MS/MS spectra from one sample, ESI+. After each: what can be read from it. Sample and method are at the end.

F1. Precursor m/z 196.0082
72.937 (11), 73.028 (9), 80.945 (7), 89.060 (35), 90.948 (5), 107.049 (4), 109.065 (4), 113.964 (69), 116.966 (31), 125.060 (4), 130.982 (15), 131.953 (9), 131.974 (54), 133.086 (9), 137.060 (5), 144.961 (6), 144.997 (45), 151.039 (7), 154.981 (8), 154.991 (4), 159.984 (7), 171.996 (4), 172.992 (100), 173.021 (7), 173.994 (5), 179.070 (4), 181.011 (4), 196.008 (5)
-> Reads as inorganic or metal-containing ion. Elutes at 0.4 min.

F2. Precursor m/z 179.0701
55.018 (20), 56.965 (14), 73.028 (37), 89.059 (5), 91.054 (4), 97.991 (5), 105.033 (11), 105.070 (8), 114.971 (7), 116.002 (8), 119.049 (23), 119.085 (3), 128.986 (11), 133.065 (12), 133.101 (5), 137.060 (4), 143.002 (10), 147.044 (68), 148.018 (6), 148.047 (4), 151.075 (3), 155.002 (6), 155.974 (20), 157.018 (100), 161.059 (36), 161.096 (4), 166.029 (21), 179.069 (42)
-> Precursor loses H2O to 161.059, CH4O to 147.044, CH2O2 to 133.065, C2H4O2 to 119.049. Ion C10H11O3+, likely [M+H]+ of C10H10O3; structure open. Elutes at 0.3 min.
Chance of each structure for C10H10O3 [M+H]+: Methyl 4-hydroxycinnamate, COC(=O)C=Cc1ccc(O)cc1: 15%; Coniferyl aldehyde, COc1cc(C=CC=O)ccc1O: 14%; 3-(3-hydroxy-4-methoxyphenyl)prop-2-enal, COc1ccc(C=CC=O)cc1O: 3%; something else: 68%

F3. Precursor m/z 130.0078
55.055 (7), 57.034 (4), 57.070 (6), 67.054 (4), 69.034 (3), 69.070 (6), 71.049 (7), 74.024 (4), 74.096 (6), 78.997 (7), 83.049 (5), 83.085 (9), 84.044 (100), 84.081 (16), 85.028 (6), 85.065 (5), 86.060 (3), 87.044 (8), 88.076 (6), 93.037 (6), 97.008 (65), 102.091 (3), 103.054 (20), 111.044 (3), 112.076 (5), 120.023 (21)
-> Fragments with one fitting formula: 85.028 C4H5O2+. Elutes at 0.4 min.

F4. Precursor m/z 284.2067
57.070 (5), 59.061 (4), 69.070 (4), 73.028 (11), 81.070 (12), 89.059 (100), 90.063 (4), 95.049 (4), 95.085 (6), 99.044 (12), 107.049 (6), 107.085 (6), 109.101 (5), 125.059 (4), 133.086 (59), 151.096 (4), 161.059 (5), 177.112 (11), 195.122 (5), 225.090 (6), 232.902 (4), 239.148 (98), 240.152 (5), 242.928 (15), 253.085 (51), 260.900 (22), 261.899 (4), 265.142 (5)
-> Precursor loses C2H7N to 239.148. Ion C12H30NO6+, likely [M+NH4]+ of C12H26O6; structure open. Elutes at 0.3 min.

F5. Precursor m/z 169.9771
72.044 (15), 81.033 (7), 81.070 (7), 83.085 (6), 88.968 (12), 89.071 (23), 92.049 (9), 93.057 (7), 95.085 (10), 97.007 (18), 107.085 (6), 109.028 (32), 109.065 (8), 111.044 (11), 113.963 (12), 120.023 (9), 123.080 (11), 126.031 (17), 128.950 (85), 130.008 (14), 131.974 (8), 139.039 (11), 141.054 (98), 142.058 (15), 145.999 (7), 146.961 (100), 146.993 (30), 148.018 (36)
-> Probably not a sample metabolite as such: iron adduct ion, FeC4H6N2O2+. This scan alone may not settle the call. Elutes at 0.4 min.

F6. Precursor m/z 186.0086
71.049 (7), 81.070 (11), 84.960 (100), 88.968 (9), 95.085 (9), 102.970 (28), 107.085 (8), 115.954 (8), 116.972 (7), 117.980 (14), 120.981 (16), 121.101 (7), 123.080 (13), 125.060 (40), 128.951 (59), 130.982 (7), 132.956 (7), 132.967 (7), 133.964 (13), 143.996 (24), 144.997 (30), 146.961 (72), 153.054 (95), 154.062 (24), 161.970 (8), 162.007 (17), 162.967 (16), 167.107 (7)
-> Reads as inorganic or metal-containing ion. This scan alone may not settle the call. Elutes at 0.4 min.

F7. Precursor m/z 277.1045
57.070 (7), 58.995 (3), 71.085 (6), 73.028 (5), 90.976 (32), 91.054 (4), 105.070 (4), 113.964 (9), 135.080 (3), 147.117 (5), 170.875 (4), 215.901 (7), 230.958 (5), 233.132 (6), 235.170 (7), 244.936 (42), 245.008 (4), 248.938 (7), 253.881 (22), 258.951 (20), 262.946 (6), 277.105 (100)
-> Tentative composition C10H22KO6+. This ion alone may not settle the call. Elutes at 0.4 min.

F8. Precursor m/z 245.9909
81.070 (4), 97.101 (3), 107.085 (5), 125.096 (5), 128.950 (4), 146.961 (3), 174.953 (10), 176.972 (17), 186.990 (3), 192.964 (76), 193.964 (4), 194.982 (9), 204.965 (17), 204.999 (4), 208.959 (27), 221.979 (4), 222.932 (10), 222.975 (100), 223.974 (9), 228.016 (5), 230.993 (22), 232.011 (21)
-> Reads as inorganic or metal-containing ion. This scan alone may not settle the call. Elutes at 0.4 min.

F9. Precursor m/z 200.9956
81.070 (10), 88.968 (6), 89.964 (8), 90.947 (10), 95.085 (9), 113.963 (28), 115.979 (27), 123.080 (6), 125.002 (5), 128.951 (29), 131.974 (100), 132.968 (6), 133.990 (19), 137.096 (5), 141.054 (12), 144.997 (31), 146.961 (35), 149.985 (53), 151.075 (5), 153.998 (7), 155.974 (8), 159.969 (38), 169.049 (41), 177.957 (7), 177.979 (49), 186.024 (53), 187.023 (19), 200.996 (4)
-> Probably not a sample metabolite as such: iron adduct ion, FeC5H9N2O3+. Elutes at 0.3 min.

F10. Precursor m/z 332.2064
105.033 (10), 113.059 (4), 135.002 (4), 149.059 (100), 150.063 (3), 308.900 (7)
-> Tentative composition C16H30NO6+. The call may need more than this one scan. Elutes at 0.3 min.

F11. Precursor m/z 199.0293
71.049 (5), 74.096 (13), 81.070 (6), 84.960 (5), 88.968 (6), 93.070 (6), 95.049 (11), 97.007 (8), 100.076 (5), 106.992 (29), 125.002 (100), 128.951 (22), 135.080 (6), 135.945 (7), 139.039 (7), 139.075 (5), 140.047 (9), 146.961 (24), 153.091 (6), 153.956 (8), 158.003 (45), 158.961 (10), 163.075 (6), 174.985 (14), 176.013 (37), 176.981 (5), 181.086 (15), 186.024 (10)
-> Fragments with one fitting formula: 139.039 C7H7O3+. Elutes at 0.4 min.

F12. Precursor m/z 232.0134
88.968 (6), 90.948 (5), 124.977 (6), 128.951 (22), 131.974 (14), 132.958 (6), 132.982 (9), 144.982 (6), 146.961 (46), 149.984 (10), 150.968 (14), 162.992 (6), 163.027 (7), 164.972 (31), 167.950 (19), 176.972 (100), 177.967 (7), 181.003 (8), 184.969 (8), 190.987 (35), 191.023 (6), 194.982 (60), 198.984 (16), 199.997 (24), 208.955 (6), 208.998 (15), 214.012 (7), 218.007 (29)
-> Reads as inorganic or metal-containing ion. Elutes at 0.3 min.

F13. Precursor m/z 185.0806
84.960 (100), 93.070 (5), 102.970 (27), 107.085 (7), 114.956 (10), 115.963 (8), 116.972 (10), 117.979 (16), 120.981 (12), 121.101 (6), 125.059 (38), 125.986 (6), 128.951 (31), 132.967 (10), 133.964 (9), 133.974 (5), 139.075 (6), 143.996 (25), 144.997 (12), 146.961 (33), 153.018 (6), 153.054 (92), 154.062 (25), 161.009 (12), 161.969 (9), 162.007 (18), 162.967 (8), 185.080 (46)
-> Precursor loses CH4O to 153.054, C2H4O2 to 125.059. Ion formula C9H13O4+; adduct and structure open. This scan alone may not settle the call. Much of the strong signal is not assigned to this ion. Elutes at 0.4 min.

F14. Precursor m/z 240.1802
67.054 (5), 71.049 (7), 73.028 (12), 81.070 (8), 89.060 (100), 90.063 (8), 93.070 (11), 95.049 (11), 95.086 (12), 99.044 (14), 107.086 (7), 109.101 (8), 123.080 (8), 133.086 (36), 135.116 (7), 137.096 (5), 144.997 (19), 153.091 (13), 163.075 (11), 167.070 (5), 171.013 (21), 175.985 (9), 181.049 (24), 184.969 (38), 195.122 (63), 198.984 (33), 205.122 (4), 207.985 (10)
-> Precursor loses C2H7N to 195.122. Ion C10H26NO5+, likely [M+NH4]+ of C10H22O5; structure open. This scan alone may not settle the call. Elutes at 0.4 min.
Chance of each structure for C10H22O5 [M+NH4]+: 3,6,9,12-Tetraoxatetradecan-1-ol, CCOCCOCCOCCOCCO: 15%; something else: 85%

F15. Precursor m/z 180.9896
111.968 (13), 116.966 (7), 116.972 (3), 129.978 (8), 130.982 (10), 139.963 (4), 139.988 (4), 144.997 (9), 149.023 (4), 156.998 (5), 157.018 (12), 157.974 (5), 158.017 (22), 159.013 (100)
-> Reads as inorganic or metal-containing ion. This scan alone may not settle the call. Elutes at 0.3 min.

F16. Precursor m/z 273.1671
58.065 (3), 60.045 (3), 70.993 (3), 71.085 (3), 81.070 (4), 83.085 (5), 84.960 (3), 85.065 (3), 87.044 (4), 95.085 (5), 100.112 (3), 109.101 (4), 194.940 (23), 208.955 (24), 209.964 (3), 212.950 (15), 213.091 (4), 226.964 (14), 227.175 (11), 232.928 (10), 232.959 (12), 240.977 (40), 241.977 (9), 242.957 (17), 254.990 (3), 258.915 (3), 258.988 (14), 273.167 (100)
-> Fragments with one fitting formula: 109.101 C8H13+, 100.112 C6H14N+, 95.085 C7H11+, 83.085 C6H11+, 81.070 C6H9+, 71.085 C5H11+, 60.045 C2H6NO+, 58.065 C3H8N+. Elutes at 0.4 min.

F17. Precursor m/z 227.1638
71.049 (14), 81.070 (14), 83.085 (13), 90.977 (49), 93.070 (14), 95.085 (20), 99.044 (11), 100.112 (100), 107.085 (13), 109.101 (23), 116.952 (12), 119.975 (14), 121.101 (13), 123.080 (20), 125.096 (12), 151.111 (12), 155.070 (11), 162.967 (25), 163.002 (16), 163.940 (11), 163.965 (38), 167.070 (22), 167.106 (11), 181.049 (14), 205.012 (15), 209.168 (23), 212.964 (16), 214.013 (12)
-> Ion C13H23O3+, likely [M+H]+ of C13H22O3; structure open. Much of the strong signal is not assigned to this ion. Elutes at 0.4 min.

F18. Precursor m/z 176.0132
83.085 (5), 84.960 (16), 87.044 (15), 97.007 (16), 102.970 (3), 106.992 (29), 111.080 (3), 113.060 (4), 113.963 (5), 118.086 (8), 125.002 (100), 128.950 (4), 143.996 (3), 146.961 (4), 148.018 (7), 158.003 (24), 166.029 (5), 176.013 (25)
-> Precursor loses H2O to 158.003. Tentative formulas, best first: C7H7NNaOS+ (score 0.08, explains 38%). Elutes at 0.4 min.

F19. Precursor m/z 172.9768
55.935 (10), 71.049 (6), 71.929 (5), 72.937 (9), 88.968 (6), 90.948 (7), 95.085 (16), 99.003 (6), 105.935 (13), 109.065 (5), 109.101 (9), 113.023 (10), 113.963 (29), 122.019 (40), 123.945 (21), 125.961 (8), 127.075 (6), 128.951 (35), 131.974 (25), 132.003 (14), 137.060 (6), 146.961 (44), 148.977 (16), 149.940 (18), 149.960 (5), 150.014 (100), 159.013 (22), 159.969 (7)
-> Reads as inorganic or metal-containing ion. Elutes at 0.3 min.

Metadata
MS platform: Q Exactive
Study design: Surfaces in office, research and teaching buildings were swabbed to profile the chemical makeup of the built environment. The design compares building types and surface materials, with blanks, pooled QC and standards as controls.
Method: C18 positive ESI Q Exactive Plus
Run type: blank
Dataset: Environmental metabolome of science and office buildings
